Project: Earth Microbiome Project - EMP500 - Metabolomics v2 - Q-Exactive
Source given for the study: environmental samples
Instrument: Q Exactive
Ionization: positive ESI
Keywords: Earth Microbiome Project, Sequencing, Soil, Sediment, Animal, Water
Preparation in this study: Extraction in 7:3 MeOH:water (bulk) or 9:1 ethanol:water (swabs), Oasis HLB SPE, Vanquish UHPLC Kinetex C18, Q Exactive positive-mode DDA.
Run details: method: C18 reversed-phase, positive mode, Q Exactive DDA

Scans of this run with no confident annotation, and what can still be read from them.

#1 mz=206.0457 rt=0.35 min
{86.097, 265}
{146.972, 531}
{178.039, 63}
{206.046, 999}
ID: Likely formula C5H13NO4S ([M+Na]+, ion C5H13NNaO4S+). (p = 0.87).
Chance of each structure for C5H13NO4S [M+Na]+: choline sulfate, C[N+](C)(C)CCOS(=O)(=O)[O-] (39%) | other (61%)
Annotated peaks: m/z 86.097 C5H12N+ | m/z 146.972 C2H4NaO4S+ | m/z 206.046 C5H13NNaO4S+ (precursor)

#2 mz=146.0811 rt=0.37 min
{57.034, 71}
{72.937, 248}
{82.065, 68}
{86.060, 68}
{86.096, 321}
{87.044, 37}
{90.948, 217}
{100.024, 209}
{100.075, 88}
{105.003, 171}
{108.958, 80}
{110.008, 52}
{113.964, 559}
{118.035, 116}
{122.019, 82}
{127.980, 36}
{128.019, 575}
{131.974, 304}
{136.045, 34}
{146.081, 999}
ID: The ion is C6H12NO3+. This scan alone may not settle the call. Much of the strong signal is not assigned to this ion.

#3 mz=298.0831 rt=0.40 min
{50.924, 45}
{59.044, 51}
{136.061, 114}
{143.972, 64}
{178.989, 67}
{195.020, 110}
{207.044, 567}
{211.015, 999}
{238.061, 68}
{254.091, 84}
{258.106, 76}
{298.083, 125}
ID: Ion formula probably C10H17N3NaO4S+. Another ion of the same compound would help confirm this. (p = 0.81).
Annotated peaks: m/z 136.061 C4H10NO4+ | m/z 143.972 C2H3NNaO3S+ | m/z 178.989 C5H4N2NaO2S+ | m/z 195.020 C6H8N2NaO2S+ | m/z 207.044 C6H11N2O4S+ | m/z 211.015 C6H8N2NaO3S+ | m/z 238.061 C8H13N3NaO2S+ | m/z 298.083 C10H17N3NaO4S+ (precursor)

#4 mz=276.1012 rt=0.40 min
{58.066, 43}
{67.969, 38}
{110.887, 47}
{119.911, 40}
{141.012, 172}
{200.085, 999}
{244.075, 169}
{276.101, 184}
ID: Ion formula probably C10H18N3O4S+. Another ion of the same compound would help confirm this. (p = 0.55).
Annotated peaks: m/z 58.066 C3H8N+ | m/z 141.012 C5H5N2OS+ | m/z 200.085 C8H14N3OS+ | m/z 244.075 C9H14N3O3S+ | m/z 276.101 C10H18N3O4S+ (precursor)

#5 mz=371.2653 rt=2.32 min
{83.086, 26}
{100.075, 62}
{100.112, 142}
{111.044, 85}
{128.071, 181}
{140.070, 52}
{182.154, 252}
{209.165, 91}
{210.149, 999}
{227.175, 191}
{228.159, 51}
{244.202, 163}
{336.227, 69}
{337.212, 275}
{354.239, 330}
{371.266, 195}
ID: Likely N'-[6-[(6-amino-6-oxohexanoyl)amino]hexyl]hexanediamide, NC(=O)CCCCC(=O)NCCCCCCNC(=O)CCCCC(N)=O (C18H34N4O4, [M+H]+). (p = 0.76).
Chance of each structure for C18H34N4O4 [M+H]+: N'-[6-[(6-amino-6-oxohexanoyl)amino]hexyl]hexanediamide, NC(=O)CCCCC(=O)NCCCCCCNC(=O)CCCCC(N)=O (76%) | other (24%)
Annotated peaks: m/z 100.075 C5H10NO+ | m/z 100.112 C6H14N+ | m/z 111.044 C6H7O2+ | m/z 128.071 C6H10NO2+ | m/z 140.070 C7H10NO2+ | m/z 182.154 C11H20NO+ | m/z 209.165 C12H21N2O+ | m/z 210.149 C12H20NO2+ | m/z 227.175 C12H23N2O2+ | m/z 228.159 C12H22NO3+ | m/z 244.202 C12H26N3O2+ | m/z 336.227 C18H30N3O3+ | m/z 354.239 C18H32N3O4+ | m/z 371.266 C18H35N4O4+ (precursor)

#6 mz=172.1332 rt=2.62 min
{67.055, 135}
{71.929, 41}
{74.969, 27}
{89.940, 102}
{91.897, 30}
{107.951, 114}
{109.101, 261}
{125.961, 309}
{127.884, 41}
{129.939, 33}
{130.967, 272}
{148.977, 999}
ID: The ion is C9H18NO2+. This scan alone may not settle the call. Much of the strong signal is not assigned to this ion.

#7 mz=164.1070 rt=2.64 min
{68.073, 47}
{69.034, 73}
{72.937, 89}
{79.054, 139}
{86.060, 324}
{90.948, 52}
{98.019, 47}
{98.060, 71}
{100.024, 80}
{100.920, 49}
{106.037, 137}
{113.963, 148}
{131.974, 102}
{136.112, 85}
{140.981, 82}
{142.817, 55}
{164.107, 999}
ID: The ion is C10H14NO+. This scan alone may not settle the call.

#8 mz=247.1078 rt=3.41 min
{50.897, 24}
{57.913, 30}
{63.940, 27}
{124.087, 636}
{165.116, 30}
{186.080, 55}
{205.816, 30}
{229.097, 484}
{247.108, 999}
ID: Ion formula probably C13H15N2O3+. Another ion of the same compound would help confirm this.

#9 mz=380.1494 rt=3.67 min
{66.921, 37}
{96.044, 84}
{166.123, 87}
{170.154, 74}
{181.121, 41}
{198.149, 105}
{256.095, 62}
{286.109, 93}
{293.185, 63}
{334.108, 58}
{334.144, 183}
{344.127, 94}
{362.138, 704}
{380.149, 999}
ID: Ion formula probably C22H22NO5+. (p = 0.77).
Annotated peaks: m/z 96.044 C5H6NO+ | m/z 166.123 C10H16NO+ | m/z 334.108 C20H16NO4+ | m/z 334.144 C21H20NO3+ | m/z 362.138 C22H20NO4+ | m/z 380.149 C22H22NO5+ (precursor)

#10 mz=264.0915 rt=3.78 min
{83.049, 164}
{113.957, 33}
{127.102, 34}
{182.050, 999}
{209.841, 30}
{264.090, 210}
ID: Ion formula probably C11H14N5OS+. (p = 0.64).
Annotated peaks: m/z 83.049 C5H7O+ | m/z 182.050 C6H8N5S+ | m/z 264.090 C11H14N5OS+ (precursor)

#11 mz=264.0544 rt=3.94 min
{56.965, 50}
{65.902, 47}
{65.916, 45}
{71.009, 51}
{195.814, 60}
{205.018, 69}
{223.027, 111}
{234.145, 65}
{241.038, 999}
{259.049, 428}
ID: Likely metal adduct ion. (p = 0.74)

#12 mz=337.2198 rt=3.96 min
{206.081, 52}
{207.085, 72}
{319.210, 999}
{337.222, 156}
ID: Candidate ion formulas, none certain: C20H33O2S+ (51% of fragment height). Neutral losses: H2O to 319.210.

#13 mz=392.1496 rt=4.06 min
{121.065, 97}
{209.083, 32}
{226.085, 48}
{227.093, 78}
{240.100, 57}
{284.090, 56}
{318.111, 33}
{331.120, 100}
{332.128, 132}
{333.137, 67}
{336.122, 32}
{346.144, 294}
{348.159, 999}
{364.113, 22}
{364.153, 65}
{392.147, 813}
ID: Candidate ion formulas, none certain: C15H26N3O7S+ (90% of fragment height). Neutral losses: CO2 to 348.159, CH2O2 to 346.144, C2H4O2 to 332.128. Fragments with one fitting formula: 121.065 C8H9O+.

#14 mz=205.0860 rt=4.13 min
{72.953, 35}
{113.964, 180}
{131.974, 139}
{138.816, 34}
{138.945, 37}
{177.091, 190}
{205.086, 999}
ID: Ion formula probably C12H13O3+.

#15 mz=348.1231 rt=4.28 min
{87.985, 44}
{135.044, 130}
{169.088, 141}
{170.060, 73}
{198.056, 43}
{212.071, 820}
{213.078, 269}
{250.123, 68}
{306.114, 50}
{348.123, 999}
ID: Ion formula probably C21H18NO4+. (p = 0.70).
Annotated peaks: m/z 135.044 C8H7O2+ | m/z 169.088 C12H11N+• | m/z 170.060 C11H8NO+ | m/z 212.071 C13H10NO2+ | m/z 213.078 C13H11NO2+• | m/z 250.123 C17H16NO+ | m/z 348.123 C21H18NO4+ (precursor)

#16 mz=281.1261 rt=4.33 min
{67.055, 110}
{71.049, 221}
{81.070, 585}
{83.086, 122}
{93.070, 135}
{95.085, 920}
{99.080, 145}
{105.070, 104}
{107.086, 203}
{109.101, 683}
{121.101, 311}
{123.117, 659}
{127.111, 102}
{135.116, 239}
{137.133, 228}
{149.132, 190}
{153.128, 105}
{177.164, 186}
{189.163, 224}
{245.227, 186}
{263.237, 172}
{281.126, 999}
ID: Likely formula C15H18N2O2 ([M+Na]+, ion C15H18N2NaO2+). Another ion of the same compound would help confirm this. (p = 0.81).
Annotated peaks: m/z 67.055 C5H7+ | m/z 71.049 C4H7O+ | m/z 81.070 C6H9+ | m/z 83.086 C6H11+ | m/z 93.070 C7H9+ | m/z 95.085 C7H11+ | m/z 99.080 C6H11O+ | m/z 105.070 C8H9+ | m/z 107.086 C8H11+ | m/z 109.101 C8H13+ | m/z 121.101 C9H13+ | m/z 123.117 C9H15+ | m/z 127.111 C8H15O+ | m/z 135.116 C10H15+ | m/z 149.132 C11H17+ | m/z 281.126 C15H18N2NaO2+ (precursor)

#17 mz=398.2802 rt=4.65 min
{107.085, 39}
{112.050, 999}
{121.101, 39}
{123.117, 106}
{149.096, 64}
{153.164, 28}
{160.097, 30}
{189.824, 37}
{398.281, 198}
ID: Ion formula probably C24H36N3O2+. (p = 0.78).
Annotated peaks: m/z 112.050 C4H6N3O+ | m/z 123.117 C9H15+ | m/z 149.096 C10H13O+ | m/z 398.281 C24H36N3O2+ (precursor)

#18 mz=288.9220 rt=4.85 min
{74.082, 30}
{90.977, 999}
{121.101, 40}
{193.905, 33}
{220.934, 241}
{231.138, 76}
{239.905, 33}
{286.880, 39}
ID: Likely inorganic or metal-containing ion. (p = 0.65)

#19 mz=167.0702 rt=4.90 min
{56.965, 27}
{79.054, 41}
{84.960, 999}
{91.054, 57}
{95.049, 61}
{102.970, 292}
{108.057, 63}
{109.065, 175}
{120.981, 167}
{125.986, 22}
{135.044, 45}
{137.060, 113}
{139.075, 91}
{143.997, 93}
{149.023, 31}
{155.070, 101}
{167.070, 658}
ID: The ion is C9H11O3+. Possibly formed in the source. Much of the strong signal is not assigned to this ion.

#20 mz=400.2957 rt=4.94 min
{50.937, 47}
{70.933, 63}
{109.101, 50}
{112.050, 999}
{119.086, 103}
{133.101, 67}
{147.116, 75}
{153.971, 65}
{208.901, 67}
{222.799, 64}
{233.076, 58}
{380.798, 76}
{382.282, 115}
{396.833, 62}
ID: Ion formula probably C24H38N3O2+. (p = 0.76).
Chance of each structure for C24H37N3O2 [M+H]+: CC1(O)CCC2(C)C(CCC3C2CCC2(C)C(C(=O)Cn4nccn4)CCC32)C1 (18%) | CC1(O)CCC2(C)C(CCC3C2CCC2(C)C(C(=O)Cn4ccnn4)CCC32)C1 (10%) | CC1(O)CCC2(C)C(CCC3C2CCC2(C)C(C(=O)Cc4ncn[nH]4)CCC32)C1 (10%) | CC(C(=O)C1CCC2C3CCC4CC(C)(O)CCC4C3CCC12C)n1nccn1 (8%) | other (54%)
Annotated peaks: m/z 109.101 C8H13+ | m/z 112.050 C4H6N3O+ | m/z 119.086 C9H11+ | m/z 133.101 C10H13+ | m/z 147.116 C11H15+

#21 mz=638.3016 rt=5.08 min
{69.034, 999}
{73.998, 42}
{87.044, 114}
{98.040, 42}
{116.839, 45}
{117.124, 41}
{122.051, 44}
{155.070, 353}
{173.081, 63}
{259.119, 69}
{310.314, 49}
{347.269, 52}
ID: Likely CC(O)CC(=O)OC(C)CC(=O)OC(C)CC(=O)OC(C)CC(=O)OC(C)CC(=O)OC(C)CC(=O)OC(C)CC(=O)O (C28H44O15, [M+NH4]+). Class: Carboxylic acids and derivatives. (p = 0.76).
Chance of each structure for C28H44O15 [M+NH4]+: CC(O)CC(=O)OC(C)CC(=O)OC(C)CC(=O)OC(C)CC(=O)OC(C)CC(=O)OC(C)CC(=O)OC(C)CC(=O)O (76%) | other (24%)
Annotated peaks: m/z 69.034 C4H5O+ | m/z 87.044 C4H7O2+ | m/z 155.070 C8H11O3+ | m/z 173.081 C8H13O4+

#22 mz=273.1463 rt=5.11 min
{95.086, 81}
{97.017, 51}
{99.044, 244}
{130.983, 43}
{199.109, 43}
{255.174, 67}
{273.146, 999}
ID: Ion formula probably C15H22NaO3+. Another ion of the same compound would help confirm this. (p = 0.61).
Annotated peaks: m/z 95.086 C7H11+ | m/z 99.044 C5H7O2+ | m/z 199.109 C12H16NaO+ | m/z 273.146 C15H22NaO3+ (precursor)
